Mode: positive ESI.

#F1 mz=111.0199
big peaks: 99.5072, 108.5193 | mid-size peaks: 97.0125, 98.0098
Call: Tentative composition C2H8O3P+. This scan alone may not settle the call. Much of the strong signal is not assigned to this ion. It comes off at 476 s.

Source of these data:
Sample origin: Homo sapiens
Instrument: maXis
Material: skin swab, Armpit
Treatment: personal products resumed
Clinical group: healthy
Method: C18 positive ESI, maXis Q-TOF
Time: week 9
Data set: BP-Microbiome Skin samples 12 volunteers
